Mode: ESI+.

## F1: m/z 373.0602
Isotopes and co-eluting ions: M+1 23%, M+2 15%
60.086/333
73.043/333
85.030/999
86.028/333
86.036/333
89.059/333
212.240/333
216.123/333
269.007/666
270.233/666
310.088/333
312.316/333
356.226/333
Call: The ion is C16H18KN2O4S+. Another ion of the same compound would help confirm this. RT 2.2 min.

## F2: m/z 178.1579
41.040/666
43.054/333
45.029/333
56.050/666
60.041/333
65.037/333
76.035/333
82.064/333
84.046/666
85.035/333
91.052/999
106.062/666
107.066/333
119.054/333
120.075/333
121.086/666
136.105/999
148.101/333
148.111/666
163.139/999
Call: The ion is C12H20N+. A better scan would help confirm this. The spectrum may be mixed. RT 2.2 min.

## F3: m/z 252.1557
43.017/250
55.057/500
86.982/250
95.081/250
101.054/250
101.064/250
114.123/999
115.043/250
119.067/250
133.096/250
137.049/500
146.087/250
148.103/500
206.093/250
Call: Ion formula probably C12H23NNaO3+. Another ion of the same compound would help confirm this. Some main peaks are unassigned, so the spectrum may be mixed. The spectrum may be mixed. RT 2.2 min.

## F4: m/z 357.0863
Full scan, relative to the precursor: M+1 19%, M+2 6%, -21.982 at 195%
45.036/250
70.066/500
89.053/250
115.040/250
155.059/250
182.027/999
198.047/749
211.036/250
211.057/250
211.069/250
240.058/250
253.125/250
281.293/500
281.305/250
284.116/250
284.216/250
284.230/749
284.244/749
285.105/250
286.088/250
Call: Likely Penicillin G, CC1(C)SC2C(NC(=O)Cc3ccccc3)C(=O)N2C1C(=O)O or a close isomer (C16H18N2O4S, [M+Na]+). Class: Peptidomimetics. A better scan would help confirm this. (p = 0.83). RT 2.2 min.
Peak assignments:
- 211.069 C7H12N2NaO4+
- 211.036 C11H8NaO3+
- 182.027 C8H8NO2S+
- 115.040 C5H7O3+
- 70.066 C4H8N+
Structure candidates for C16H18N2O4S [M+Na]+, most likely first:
- Penicillin G, CC1(C)SC2C(NC(=O)Cc3ccccc3)C(=O)N2C1C(=O)O 0.83
- benzylpenillic acid, CC1(C)SC2C(C(=O)O)N=C(Cc3ccccc3)N2C1C(=O)O 0.03
- something else 0.14

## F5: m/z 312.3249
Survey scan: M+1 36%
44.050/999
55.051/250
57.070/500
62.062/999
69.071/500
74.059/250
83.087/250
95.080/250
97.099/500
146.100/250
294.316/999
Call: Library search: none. No formula scored well. Losses from the precursor: H2O to 294.316. By mass alone: 74.059 C3H8NO+, 69.071 C5H9+, 57.070 C4H9+, 44.050 C2H6N+. RT 2.2 min.

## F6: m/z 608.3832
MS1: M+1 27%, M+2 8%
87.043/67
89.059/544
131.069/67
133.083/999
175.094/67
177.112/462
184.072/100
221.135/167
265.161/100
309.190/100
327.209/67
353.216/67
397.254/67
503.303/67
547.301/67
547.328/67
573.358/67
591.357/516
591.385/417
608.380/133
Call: The ion is C26H58NO14+. Class: Organooxygen compounds. (p = 1.00). RT 2.2 min.
Peak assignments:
- 608.380 C26H58NO14+ precursor
- 591.357 C26H55O14+ (NH3 lost)
- 547.328 C24H51O13+ (C2H7NO lost)
- 503.303 C22H47O12+
- 327.209 C25H27+
- 309.190 C14H29O7+
- 265.161 C19H21O+
- 177.112 C8H17O4+
- 131.069 C6H11O3+
- 89.059 C4H9O2+
- 87.043 C4H7O2+

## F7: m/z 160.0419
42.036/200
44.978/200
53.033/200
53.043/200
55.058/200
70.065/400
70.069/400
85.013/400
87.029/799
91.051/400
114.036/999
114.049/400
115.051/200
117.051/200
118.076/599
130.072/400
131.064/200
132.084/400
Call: Ion formula probably C6H10NO2S+. Some main peaks are unassigned, so the spectrum may be mixed. RT 2.2 min.

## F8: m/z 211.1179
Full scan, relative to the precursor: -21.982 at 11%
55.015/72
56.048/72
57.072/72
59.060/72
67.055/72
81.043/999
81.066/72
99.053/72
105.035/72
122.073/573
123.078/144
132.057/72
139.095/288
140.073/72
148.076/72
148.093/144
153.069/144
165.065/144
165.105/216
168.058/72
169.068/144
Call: The ion is C9H15N4O2+. A better scan would help confirm this. Some main peaks are unassigned, so the spectrum may be mixed. RT 2.2 min.

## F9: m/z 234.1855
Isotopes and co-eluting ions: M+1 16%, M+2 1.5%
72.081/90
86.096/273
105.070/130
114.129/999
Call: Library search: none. Ranked ion formulas (unconfirmed): C15H24NO+, score 0.87. If right, neutral C15H23NO, [M+H]+. Assuming C15H24NO+: main product ions: 114.129 C7H16N+, 105.070 C8H9+, 86.096 C5H12N+, 72.081 C4H10N+. RT 2.2 min.

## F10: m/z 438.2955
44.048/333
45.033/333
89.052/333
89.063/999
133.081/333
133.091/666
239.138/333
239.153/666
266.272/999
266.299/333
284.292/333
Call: Ion formula probably C21H45NO6P+. A better scan would help confirm this. The spectrum may be mixed. RT 2.2 min.

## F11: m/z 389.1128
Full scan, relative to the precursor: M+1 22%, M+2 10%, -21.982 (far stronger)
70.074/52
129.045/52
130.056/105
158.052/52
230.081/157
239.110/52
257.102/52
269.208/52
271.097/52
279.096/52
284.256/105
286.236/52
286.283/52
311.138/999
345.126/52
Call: [M+Na]+ of C17H22N2O5S; best candidate, uncertain: COC(=O)C(NC(=O)Cc1ccccc1)C1NC(C(=O)O)C(C)(C)S1. Class: Carboxylic acids and derivatives. (p = 0.66). RT 2.2 min.
Peak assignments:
- 345.126 C16H22N2NaO3S+ (CO2 lost)
- 311.138 C16H20N2NaO3+ (CH2O2S lost)
- 239.110 C13H19O2S+
Structure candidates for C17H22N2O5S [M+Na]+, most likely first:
- COC(=O)C(NC(=O)Cc1ccccc1)C1NC(C(=O)O)C(C)(C)S1 0.66
- something else 0.34

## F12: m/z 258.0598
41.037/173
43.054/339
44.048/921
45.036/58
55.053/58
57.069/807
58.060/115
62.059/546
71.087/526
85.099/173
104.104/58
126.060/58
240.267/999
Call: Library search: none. No formula scored well. By mass alone: 62.059 C2H8NO+, 57.069 C4H9+, 43.054 C3H7+, 41.037 C3H5+. The spectrum may be mixed. RT 2.2 min.

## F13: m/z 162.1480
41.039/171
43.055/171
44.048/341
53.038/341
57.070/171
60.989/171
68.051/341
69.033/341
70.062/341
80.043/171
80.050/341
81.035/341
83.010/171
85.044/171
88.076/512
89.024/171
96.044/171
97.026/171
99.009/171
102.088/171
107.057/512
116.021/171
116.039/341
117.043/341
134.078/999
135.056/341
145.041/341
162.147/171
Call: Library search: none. No formula scored well. By mass alone: 88.076 C4H10NO+, 57.070 C4H9+, 44.048 C2H6N+, 43.055 C3H7+. The spectrum may be mixed. RT 2.2 min.

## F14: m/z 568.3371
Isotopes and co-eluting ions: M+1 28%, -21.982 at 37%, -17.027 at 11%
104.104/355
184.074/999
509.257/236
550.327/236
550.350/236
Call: Probably LPC 22:6, C30H50NO7P, as [M+H]+. (p = 0.76). RT 2.2 min.
Peak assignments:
- 550.327 C30H49NO6P+ (H2O lost)

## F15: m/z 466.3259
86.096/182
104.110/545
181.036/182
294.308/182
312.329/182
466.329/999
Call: Ion formula probably C23H49NO6P+. A better scan would help confirm this. RT 2.3 min.

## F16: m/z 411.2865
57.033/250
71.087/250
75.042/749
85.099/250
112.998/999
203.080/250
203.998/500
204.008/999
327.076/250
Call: Ion formula probably C20H44O6P+. A better scan would help confirm this. Some main peaks are unassigned, so the spectrum may be mixed. RT 2.2 min.

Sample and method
Species: Homo sapiens
Acquired on: ABI Sciex 6600 TripleTOF
Run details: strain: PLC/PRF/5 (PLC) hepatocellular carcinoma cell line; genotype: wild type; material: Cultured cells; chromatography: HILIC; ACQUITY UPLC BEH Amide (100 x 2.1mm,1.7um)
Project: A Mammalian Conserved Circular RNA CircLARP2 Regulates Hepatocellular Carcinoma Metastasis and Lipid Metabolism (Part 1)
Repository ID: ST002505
